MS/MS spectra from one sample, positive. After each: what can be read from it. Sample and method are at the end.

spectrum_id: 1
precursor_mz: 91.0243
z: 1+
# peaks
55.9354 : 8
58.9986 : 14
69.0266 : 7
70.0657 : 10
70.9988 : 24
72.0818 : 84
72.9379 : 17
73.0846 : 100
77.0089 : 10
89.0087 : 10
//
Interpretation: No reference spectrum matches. No formula scored well. Mass differences fit CH4O to 58.9986. Eluted at 1.0 min. CE 30.

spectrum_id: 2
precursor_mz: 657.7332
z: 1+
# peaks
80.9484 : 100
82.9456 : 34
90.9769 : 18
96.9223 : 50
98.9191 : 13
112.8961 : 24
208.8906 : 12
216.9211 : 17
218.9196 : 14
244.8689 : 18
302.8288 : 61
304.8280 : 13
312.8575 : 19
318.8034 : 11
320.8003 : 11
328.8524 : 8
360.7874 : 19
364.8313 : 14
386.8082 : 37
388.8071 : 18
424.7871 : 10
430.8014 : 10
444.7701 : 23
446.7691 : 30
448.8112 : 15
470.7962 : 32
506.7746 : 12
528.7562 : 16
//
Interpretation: Likely inorganic or metal-containing ion. Eluted at 1.1 min. CE 30.

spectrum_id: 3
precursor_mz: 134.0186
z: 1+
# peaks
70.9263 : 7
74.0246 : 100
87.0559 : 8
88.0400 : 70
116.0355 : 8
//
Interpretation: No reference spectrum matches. No formula scored well. Eluted at 1.2 min. CE 30.

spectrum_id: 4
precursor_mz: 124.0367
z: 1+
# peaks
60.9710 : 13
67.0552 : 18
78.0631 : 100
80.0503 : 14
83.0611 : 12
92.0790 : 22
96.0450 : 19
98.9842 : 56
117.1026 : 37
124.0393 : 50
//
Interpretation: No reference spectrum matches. No formula scored well. Eluted at 1.2 min. CE 30.

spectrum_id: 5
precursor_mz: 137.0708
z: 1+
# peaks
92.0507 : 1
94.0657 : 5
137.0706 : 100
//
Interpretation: The ion is C7H9N2O+. Eluted at 1.2 min. CE 30.

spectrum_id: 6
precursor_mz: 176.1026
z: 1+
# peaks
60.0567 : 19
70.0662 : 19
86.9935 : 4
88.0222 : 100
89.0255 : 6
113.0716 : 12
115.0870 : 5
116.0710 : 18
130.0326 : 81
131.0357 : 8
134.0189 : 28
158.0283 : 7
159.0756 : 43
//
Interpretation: Ion formula probably C6H14N3O3+. Much of the strong signal is not assigned to this ion. Eluted at 1.3 min. CE 30.

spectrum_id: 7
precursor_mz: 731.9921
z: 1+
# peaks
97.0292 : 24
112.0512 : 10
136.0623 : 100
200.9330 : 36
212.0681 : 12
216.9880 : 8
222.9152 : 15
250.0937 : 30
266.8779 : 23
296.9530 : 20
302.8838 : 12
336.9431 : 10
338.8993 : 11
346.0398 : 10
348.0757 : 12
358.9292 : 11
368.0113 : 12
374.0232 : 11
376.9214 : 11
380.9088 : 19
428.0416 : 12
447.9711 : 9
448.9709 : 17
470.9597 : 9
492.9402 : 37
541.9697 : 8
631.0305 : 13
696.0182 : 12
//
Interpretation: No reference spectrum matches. No formula scored well. Fragments with one fitting formula: 136.0623 C5H6N5+, 112.0512 C4H6N3O+, 97.0292 C5H5O2+. Eluted at 1.4 min. CE 30.

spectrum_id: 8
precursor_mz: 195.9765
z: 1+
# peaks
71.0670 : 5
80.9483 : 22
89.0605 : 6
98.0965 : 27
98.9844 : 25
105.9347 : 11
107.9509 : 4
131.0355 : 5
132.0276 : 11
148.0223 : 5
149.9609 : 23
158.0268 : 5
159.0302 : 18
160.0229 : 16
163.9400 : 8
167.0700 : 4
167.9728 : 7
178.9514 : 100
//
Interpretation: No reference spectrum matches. No formula scored well. Mass differences fit NH3 to 178.9514. Eluted at 1.5 min. CE 30.

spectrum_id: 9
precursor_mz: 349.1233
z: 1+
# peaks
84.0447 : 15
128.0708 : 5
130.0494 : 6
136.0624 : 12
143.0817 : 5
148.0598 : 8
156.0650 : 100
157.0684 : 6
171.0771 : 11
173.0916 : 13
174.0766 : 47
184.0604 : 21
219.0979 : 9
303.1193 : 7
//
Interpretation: Ion C13H21N2O9+, likely [M+H]+ of C13H20N2O9; structure open. Eluted at 1.8 min. CE 30.

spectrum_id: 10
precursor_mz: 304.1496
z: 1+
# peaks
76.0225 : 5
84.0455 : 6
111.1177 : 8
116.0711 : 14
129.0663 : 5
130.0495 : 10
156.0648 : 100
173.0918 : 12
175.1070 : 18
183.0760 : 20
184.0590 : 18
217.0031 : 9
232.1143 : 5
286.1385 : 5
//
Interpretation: Ion formula probably C12H22N3O6+. This spectrum alone may not be enough to confirm it. Eluted at 2.1 min. CE 30.

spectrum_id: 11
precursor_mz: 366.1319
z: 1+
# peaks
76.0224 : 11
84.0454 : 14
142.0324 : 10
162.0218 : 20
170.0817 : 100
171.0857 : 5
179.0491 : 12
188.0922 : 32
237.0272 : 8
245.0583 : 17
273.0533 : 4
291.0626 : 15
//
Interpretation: Likely CC(O)CNC(CCC(=O)NC(CS)C(=O)NCC(=O)O)C(=O)O or a close isomer (C13H23N3O7S, [M+H]+). Class: Carboxylic acids and derivatives. Eluted at 2.3 min. CE 30.

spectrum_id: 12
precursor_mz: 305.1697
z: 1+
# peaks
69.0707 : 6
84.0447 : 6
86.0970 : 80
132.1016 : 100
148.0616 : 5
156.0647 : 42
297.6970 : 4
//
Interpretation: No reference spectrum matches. No formula scored well. Fragments with one fitting formula: 86.0970 C5H12N+, 84.0447 C4H6NO+. Eluted at 2.5 min. CE 30.

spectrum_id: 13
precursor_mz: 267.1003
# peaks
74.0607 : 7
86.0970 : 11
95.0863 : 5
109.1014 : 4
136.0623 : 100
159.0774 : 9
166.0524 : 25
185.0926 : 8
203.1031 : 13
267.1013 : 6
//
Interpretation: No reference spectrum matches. No formula scored well. Fragments with one fitting formula: 159.0774 C6H11N2O3+, 86.0970 C5H12N+, 74.0607 C3H8NO+. Eluted at 2.7 min. CE 30.

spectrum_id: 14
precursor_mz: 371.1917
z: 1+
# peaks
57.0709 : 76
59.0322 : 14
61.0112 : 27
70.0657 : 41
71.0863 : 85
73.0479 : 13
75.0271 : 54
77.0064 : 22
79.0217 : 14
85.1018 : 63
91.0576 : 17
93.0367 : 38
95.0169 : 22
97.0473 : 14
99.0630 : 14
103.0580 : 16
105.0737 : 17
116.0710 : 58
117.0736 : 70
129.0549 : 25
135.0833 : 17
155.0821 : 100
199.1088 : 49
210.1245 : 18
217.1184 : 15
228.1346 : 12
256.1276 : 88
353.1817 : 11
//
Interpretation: Ion formula probably C16H27N4O6+. This spectrum alone may not be enough to confirm it. Eluted at 3.9 min. CE 30.

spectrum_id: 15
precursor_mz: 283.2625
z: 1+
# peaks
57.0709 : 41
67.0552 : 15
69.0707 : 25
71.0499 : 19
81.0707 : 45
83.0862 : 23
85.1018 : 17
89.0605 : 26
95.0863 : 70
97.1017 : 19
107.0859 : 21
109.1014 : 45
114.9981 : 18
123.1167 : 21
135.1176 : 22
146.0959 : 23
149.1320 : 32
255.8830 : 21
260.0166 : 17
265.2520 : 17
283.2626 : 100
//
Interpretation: Ion C18H35O2+, likely [M+H]+ of C18H34O2; structure open. Eluted at 5.8 min. CE 30.

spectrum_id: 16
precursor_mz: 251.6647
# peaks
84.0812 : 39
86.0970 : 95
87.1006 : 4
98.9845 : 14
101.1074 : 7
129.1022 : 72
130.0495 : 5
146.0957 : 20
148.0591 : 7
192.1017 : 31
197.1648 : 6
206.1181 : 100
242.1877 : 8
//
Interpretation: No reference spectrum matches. No formula scored well. The spectrum may be mixed. Eluted at 6.6 min. CE 30.

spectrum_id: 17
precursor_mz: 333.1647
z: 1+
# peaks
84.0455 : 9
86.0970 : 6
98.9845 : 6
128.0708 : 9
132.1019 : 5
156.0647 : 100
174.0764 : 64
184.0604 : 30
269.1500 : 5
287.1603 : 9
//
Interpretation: Ion C14H25N2O7+, likely [M+H]+ of C14H24N2O7; structure open. Eluted at 7.0 min. CE 30.

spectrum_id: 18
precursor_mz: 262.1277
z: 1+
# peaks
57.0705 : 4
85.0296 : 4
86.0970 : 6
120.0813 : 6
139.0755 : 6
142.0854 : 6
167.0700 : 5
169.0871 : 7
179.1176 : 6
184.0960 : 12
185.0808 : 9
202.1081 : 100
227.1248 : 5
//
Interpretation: Ion C11H20NO6+, likely [M+H]+ of C11H19NO6; structure open. Class: Carboxylic acids and derivatives. Eluted at 7.2 min. CE 30.

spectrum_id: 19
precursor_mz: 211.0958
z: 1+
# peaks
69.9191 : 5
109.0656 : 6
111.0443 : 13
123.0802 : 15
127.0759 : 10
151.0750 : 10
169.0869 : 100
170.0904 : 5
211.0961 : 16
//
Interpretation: Ion C11H15O4+, likely [M+H]+ of C11H14O4; structure open. Eluted at 7.7 min. CE 30.

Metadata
Organism or sample type: Homo sapiens
Mass spectrometer: Agilent 6545 QTOF
Strain: MDA-MB-231
Extract: 80% methanol
Genotype: control (empty vector)
Material: breast cancer cells
This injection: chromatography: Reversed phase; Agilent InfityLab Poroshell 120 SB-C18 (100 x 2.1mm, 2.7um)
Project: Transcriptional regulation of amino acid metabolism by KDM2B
